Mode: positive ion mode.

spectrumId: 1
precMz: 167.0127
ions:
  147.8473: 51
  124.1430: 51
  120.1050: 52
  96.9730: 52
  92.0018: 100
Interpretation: Reads as inorganic or metal-containing ion. A better scan would help confirm this. Retention 20.5 min. Collision energy 53.

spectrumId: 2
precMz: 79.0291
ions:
  79.0291: 6  # C4H3N2+ precursor
  65.6053: 5
  63.9981: 32
  63.8441: 5
  61.0110: 12
  52.0186: 100  # C3H2N+
Interpretation: C4H3N2+; most likely C4H2N2 as [M+H]+. No structure assigned. Retention 20.5 min. Collision energy 53.
Possible structures for C4H2N2 [M+H]+ (probability): 23% fumaronitrile, N#CC=CC#N | 77% something else

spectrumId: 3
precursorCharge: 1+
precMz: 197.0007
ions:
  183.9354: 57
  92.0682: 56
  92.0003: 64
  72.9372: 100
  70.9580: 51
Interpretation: Reads as inorganic or metal-containing ion. Retention 20.5 min. Collision energy 53.

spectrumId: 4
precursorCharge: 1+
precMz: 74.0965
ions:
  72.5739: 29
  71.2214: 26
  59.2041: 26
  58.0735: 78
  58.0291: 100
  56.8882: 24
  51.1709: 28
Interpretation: Best ion formula, uncertain: C4H12N+. Some main peaks are unassigned, so the spectrum may be mixed. Retention 20.5 min. Collision energy 53.

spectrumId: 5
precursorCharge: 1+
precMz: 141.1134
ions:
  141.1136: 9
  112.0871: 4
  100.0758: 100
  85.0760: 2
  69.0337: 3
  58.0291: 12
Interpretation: The ion is C6H13N4+. Retention 20.6 min. Collision energy 53.

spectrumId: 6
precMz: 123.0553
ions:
  123.0555: 100  # C6H7N2O+ precursor
  95.0603: 19  # C5H7N2+
  65.9086: 12
Interpretation: The ion is C6H7N2O+. A better scan would help confirm this. Retention 20.6 min. Collision energy 53.
Possible structures (probability): 23% Isonicotinamide, NC(=O)c1ccncc1 as [M+H]+ | 3% gaboxadol, Oc1noc2c1CCNC2 as [M+H-H2O]+ | 74% something else

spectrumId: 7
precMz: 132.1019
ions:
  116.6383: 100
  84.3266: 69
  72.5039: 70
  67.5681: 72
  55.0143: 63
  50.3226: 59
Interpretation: The ion is C6H14NO2+. A better scan would help confirm this. Some main peaks are unassigned, so the spectrum may be mixed. Retention 20.6 min. Collision energy 53.

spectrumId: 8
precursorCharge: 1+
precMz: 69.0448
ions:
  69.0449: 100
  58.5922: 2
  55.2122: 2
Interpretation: Best ion formula, uncertain: C3H5N2+. Possibly formed in the source. Retention 20.6 min. Collision energy 53.

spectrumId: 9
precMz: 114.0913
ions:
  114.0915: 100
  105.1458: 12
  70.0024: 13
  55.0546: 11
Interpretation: Best ion formula, uncertain: C6H12NO+. Retention 20.7 min. Collision energy 53.

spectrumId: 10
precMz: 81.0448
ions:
  81.0448: 53  # C4H5N2+ precursor
  54.0343: 100  # C3H4N+
  53.9979: 29
Interpretation: C4H5N2+; most likely C4H4N2 as [M+H]+. No structure assigned. Retention 20.7 min. Collision energy 53.
Possible structures for C4H4N2 [M+H]+ (probability): 15% Pyridazine, c1ccnnc1 | 15% Pyrimidine, c1cncnc1 | 15% Pyrazine, c1cnccn1 | 4% Succinonitrile, N#CCCC#N | 51% something else

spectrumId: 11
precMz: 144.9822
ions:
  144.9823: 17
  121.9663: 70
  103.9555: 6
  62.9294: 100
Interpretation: Reads as inorganic or metal-containing ion. Retention 20.7 min. Collision energy 53.

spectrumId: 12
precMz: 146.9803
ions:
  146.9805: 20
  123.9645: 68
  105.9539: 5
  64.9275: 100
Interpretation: Reads as inorganic or metal-containing ion. Retention 20.7 min. Collision energy 53.

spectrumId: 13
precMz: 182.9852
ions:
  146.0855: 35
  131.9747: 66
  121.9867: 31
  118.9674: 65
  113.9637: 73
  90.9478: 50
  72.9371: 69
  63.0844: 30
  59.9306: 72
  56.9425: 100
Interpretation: Reads as inorganic or metal-containing ion. Retention 20.7 min. Collision energy 53.

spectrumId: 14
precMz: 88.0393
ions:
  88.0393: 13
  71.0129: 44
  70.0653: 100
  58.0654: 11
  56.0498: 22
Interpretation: The ion is C3H6NO2+. The spectrum may be mixed. Retention 20.7 min. Collision energy 53.

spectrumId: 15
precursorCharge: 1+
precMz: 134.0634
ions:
  134.0633: 100  # C5H12NOS+ precursor
  116.0536: 25  # C5H10NS+
  92.0023: 23
  88.0217: 29  # C3H6NS+
  66.0527: 17
  59.9906: 37  # CH2NS+
Interpretation: C5H12NOS+; most likely C5H11NOS as [M+H]+. No structure assigned. Retention 20.7 min. Collision energy 53.
Possible structures for C5H11NOS [M+H]+ (probability): 18% O-ethyl N-ethylcarbamothioate, CCNC(=S)OCC | 9% 3-hydroxy-2-methylbutanethioamide, CC(O)C(C)C(N)=S | 5% 3-hydroxy-3-methylbutanethioamide, CC(C)(O)CC(N)=S | 68% something else

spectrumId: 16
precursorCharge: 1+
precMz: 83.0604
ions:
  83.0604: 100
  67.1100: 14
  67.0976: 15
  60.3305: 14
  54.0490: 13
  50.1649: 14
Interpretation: The ion is C4H7N2+. A better scan would help confirm this. Retention 20.7 min. Collision energy 53.

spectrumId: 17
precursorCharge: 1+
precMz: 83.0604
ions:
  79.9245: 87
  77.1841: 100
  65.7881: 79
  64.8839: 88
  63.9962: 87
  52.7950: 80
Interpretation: The ion is C4H7N2+. A better scan would help confirm this. Some main peaks are unassigned, so the spectrum may be mixed. Retention 20.8 min. Collision energy 53.

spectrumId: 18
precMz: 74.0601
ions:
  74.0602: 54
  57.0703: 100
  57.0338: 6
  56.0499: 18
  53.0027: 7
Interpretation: C3H8NO+; most likely C3H7NO as [M+H]+. No structure assigned. The spectrum may be mixed. Retention 20.8 min. Collision energy 53.

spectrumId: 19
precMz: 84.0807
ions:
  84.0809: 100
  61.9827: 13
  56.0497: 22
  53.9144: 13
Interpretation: C5H10N+; most likely C5H9N as [M+H]+. No structure assigned. The spectrum may be mixed. Retention 20.8 min. Collision energy 53.

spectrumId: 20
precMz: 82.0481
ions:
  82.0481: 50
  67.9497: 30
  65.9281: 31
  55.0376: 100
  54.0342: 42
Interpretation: The ion is C4H5N2+. The selected precursor is its M+1 isotope peak. Retention 20.8 min. Collision energy 53.

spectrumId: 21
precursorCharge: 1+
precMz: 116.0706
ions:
  116.0708: 38  # C5H10NO2+ precursor
  92.0024: 21
  88.0394: 100  # C3H6NO2+
  75.0999: 35
  75.0555: 18
  74.0602: 18  # C3H8NO+
  71.0129: 84  # C3H3O2+
  60.0285: 12
  56.0498: 16  # C3H6N+
Interpretation: C5H10NO2+; most likely C5H9NO2 as [M+H]+. No structure assigned. Retention 20.8 min. Collision energy 53.
Possible structures for C5H9NO2 [M+H]+ (probability): 11% 3-ethoxyprop-2-enamide, CCOC=CC(N)=O | 89% something else

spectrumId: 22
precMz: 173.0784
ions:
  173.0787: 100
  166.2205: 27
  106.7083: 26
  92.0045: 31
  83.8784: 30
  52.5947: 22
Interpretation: The ion is C6H14NaO4+. This ion alone may not settle the call. Some main peaks are unassigned, so the spectrum may be mixed. Retention 20.8 min. Collision energy 53.

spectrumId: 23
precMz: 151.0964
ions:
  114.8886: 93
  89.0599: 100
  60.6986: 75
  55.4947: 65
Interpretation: The ion is C6H15O4+. A better scan would help confirm this. Some main peaks are unassigned, so the spectrum may be mixed. Retention 20.8 min. Collision energy 53.

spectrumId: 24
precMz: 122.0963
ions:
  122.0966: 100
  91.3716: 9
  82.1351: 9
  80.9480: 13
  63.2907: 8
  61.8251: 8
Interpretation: The ion is C8H12N+. A better scan would help confirm this. Retention 20.9 min. Collision energy 53.

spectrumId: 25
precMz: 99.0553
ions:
  99.0555: 100  # C4H7N2O+ precursor
  88.1168: 7
  81.0447: 10  # C4H5N2+
  58.0654: 10
  56.0497: 11  # C3H6N+
Interpretation: C4H7N2O+; most likely C4H6N2O as [M+H]+. No structure assigned. Retention 20.9 min. Collision energy 53.
Possible structures (probability): 9% 1H-imidazol-5-ylmethanol, OCc1cnc[nH]1 as [M+H]+ | 3% NC1CCN(O)C1=O as [M+H-H2O]+ | 88% something else

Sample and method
Instrument: Thermo Q Exactive Orbitrap
Study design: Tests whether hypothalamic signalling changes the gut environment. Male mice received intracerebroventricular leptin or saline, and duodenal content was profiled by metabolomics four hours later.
Run type: blank
Data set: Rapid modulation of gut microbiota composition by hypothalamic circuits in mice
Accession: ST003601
